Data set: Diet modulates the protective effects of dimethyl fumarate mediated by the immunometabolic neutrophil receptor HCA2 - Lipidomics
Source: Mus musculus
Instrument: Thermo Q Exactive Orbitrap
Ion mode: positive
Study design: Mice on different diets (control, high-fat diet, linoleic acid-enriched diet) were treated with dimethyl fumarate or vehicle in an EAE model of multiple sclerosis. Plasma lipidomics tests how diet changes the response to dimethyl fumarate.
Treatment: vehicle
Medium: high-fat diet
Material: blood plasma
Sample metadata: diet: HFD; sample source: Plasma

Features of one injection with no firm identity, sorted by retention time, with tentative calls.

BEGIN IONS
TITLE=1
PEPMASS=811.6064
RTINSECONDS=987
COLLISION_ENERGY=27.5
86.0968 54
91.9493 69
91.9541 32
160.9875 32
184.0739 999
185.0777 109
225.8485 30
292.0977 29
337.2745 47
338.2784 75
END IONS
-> [M+H]+ of PC 38:4, C46H84NO8P. What was isolated is the M+1 isotope of that ion.

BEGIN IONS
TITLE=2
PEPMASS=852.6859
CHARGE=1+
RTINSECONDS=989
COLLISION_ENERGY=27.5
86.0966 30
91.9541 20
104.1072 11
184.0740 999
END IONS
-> Probably PC O-42:4, C50H94NO7P, as [M+H]+.
Peaks:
184.0740 C5H15NO4P+

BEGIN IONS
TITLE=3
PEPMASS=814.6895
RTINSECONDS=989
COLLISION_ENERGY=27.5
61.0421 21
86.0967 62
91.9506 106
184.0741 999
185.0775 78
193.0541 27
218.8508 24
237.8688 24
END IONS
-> Probably SM 42:2;O2, C47H93N2O6P, as [M+H]+. What was isolated is the M+1 isotope of that ion.

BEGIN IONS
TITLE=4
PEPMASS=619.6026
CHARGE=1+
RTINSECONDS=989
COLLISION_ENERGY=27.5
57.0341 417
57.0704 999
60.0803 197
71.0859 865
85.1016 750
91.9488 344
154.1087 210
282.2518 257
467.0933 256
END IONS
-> Low-mass fragments fit 154.1087 C6H12N5+, 85.1016 C6H13+, 71.0859 C5H11+, 60.0803 C3H10N+, 57.0704 C4H9+, 57.0341 C3H5O+. No confident formula. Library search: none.

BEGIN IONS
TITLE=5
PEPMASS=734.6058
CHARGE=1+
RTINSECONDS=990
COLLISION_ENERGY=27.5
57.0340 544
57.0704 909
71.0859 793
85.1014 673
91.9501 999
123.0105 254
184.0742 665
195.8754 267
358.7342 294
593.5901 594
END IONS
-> Ion formula probably C41H85NO7P+. Likely class: Glycerophospholipids.
Peaks:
593.5901 C39H77O3+
184.0742 C5H15NO4P+
85.1014 C6H13+
71.0859 C5H11+
57.0704 C4H9+
57.0340 C3H5O+

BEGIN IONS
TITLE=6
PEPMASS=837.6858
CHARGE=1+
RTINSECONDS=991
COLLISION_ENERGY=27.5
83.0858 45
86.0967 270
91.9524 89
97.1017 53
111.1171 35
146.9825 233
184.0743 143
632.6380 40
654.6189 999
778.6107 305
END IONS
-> Probably SM 42:1;O2, C47H95N2O6P, as [M+Na]+.
Peaks:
778.6107 C44H86NNaO6P+ (C3H9N lost)
146.9825 C2H5NaO4P+
97.1017 C7H13+
86.0967 C5H12N+
83.0858 C6H11+

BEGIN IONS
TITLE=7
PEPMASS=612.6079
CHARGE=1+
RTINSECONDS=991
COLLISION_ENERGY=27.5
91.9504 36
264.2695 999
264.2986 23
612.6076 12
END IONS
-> Tentatively the lipid Cer 42:2;O2 (C42H81NO3, [M+H-2H2O]+). This ion alone may not settle the call.
Peaks:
612.6076 C42H78NO+ precursor
264.2695 C18H34N+

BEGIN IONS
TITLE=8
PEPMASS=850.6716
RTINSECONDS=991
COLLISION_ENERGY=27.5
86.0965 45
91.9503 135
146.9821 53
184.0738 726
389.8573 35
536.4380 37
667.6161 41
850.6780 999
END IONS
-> Probably PC O-42:5, C50H92NO7P, as [M+H]+.
Peaks:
850.6780 C50H93NO7P+ precursor
184.0738 C5H15NO4P+
86.0965 C5H12N+

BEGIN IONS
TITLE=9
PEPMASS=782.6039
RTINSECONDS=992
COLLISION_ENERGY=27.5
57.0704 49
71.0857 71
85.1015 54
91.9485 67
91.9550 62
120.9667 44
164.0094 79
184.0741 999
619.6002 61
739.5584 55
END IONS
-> Ion formula probably C43H86NNaO7P+. Likely class: Glycerophospholipids. The spectrum may be mixed.
Peaks:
739.5584 C41H81NaO7P+ (C2H5N lost)
164.0094 C2H8NNaO4P+
85.1015 C6H13+
71.0857 C5H11+
57.0704 C4H9+

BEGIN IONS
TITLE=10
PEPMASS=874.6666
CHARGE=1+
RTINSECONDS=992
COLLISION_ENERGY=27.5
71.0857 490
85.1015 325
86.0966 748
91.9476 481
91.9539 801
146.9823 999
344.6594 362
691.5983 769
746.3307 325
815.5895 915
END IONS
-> Probably PC O-42:4, C50H94NO7P, as [M+Na]+.
Peaks:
815.5895 C47H85NaO7P+ (C3H9N lost)
146.9823 C2H5NaO4P+
86.0966 C5H12N+
85.1015 C6H13+
71.0857 C5H11+

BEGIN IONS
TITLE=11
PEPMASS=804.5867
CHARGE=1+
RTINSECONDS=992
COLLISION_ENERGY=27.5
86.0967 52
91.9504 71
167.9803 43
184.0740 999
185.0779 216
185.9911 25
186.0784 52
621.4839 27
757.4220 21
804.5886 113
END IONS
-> Likely formula C47H82NO7P ([M+H]+, ion C47H83NO7P+). Likely class: Glycerophospholipids. A better scan would help confirm this. The spectrum may be mixed.
Peaks:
804.5886 C47H83NO7P+ precursor
184.0740 C5H15NO4P+
86.0967 C5H12N+

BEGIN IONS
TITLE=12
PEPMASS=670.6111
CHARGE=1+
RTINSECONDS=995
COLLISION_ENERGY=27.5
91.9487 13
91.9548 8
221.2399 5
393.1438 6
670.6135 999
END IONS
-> Ion formula C42H81NNaO3+; adduct and structure open. This ion alone may not settle the call.

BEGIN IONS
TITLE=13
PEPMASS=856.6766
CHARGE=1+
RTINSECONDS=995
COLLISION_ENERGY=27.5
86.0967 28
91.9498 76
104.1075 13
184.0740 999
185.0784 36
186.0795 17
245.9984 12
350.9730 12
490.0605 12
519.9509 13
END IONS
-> Ion formula probably C49H95NO8P+.
Peaks:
184.0740 C5H15NO4P+

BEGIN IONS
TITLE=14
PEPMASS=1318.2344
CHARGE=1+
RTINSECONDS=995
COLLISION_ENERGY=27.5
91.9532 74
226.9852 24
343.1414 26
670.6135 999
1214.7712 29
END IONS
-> Ion formula C84H162N2NaO6+; adduct and structure open. This ion alone may not settle the call. Much of the strong signal is not assigned to this ion.

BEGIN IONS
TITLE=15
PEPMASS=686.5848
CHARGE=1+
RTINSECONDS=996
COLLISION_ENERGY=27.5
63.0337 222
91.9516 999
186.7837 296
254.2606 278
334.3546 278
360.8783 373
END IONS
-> Ion formula C42H81KNO3+; adduct and structure open. This ion alone may not settle the call. Much of the strong signal is not assigned to this ion.

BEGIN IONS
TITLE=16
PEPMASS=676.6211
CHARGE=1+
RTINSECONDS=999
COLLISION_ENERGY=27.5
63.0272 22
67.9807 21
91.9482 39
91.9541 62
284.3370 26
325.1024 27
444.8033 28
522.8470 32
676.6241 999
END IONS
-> Ion formula C41H83NNaO4+; adduct and structure open. This ion alone may not settle the call.

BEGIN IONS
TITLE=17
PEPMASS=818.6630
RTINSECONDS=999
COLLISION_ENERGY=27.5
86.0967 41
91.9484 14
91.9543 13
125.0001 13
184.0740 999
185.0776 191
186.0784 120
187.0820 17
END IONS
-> Likely formula C46H92NO8P ([M+H]+, ion C46H93NO8P+). Likely class: Glycerophospholipids. A better scan would help confirm this. The spectrum may be mixed.
Peaks:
184.0740 C5H15NO4P+
86.0967 C5H12N+

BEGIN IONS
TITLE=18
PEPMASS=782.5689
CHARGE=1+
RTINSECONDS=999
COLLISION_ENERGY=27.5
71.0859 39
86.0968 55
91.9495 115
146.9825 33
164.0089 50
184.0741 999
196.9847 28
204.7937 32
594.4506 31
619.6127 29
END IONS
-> Ion formula probably C44H81NO8P+. Likely class: Glycerophospholipids.
Peaks:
184.0741 C5H15NO4P+
86.0968 C5H12N+

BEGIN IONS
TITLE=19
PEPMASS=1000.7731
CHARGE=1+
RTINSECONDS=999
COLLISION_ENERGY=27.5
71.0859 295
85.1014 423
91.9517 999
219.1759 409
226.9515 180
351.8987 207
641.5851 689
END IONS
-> Low-mass fragments fit 85.1014 C6H13+, 71.0859 C5H11+. No confident formula. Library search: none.

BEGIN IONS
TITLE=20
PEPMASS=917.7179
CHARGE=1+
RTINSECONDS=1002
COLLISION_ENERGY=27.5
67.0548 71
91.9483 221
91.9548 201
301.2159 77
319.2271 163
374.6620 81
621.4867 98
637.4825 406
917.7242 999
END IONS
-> Ion formula probably C57H98NaO7+.
Peaks:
917.7242 C57H98NaO7+ precursor
67.0548 C5H7+

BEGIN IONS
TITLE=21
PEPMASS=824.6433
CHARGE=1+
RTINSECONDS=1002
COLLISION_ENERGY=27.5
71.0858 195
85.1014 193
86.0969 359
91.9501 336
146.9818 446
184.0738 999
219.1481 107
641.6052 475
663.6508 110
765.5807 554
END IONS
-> Low-mass fragments fit 86.0969 C5H12N+, 85.1014 C6H13+, 71.0858 C5H11+. No confident formula. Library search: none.

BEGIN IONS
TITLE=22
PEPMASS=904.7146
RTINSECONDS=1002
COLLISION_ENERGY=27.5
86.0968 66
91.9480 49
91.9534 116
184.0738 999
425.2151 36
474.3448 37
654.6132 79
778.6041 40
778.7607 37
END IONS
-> Likely formula C54H98NO7P ([M+H]+, ion C54H99NO7P+). Likely class: Glycerophospholipids.
Peaks:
184.0738 C5H15NO4P+
86.0968 C5H12N+

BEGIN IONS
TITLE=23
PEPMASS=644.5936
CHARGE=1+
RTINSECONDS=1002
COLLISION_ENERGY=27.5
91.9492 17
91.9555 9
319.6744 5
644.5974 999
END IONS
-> Ion formula probably C40H79NNaO3+. This ion alone may not settle the call.

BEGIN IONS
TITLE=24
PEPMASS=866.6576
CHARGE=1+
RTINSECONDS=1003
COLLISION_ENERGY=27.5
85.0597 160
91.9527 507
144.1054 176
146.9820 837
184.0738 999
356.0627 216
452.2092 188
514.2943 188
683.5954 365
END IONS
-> Ion formula C48H94NNaO8P+; adduct and structure open. Likely class: Glycerophospholipids. A better scan would help confirm this.
Peaks:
514.2943 C24H46NNaO7P+
146.9820 C2H5NaO4P+

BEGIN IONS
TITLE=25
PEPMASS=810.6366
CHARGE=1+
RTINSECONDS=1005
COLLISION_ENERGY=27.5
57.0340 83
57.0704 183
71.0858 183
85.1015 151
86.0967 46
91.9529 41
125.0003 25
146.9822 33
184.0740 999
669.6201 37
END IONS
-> Ion formula probably C47H89NO7P+. Likely class: Glycerophospholipids.
Peaks:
184.0740 C5H15NO4P+
86.0967 C5H12N+
85.1015 C6H13+
71.0858 C5H11+
57.0704 C4H9+
57.0340 C3H5O+

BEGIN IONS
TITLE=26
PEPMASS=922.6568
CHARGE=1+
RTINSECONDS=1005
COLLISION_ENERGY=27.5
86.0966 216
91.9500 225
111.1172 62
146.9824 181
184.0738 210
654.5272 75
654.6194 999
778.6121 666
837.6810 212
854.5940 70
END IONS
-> Low-mass fragments fit 111.1172 C8H15+, 86.0966 C5H12N+. No confident formula. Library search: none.

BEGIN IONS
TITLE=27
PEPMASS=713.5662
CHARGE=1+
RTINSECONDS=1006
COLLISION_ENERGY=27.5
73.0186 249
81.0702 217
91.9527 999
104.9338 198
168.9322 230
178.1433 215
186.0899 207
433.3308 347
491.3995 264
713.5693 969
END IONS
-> Ion formula C43H78NaO6+; adduct and structure open. A better scan would help confirm this. Much of the strong signal is not assigned to this ion.

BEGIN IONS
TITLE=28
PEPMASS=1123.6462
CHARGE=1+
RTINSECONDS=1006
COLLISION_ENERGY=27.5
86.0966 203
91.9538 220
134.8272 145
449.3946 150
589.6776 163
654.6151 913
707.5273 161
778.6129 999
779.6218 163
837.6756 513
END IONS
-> Low-mass fragments fit 86.0966 C5H12N+. No confident formula. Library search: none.

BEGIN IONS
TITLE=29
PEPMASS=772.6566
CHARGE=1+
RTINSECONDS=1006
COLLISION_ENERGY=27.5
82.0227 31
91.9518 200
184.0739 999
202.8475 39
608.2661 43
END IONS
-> Probably PE O-40:0, C45H92NO7P, as [M+H-H2O]+.
Peaks:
184.0739 C5H15NO4P+

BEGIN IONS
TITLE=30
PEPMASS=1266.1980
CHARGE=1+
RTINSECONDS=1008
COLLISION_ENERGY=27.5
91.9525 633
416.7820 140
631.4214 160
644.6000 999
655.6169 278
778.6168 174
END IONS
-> Ion formula probably C80H158N2NaO6+. This ion alone may not settle the call. Much of the strong signal is not assigned to this ion.
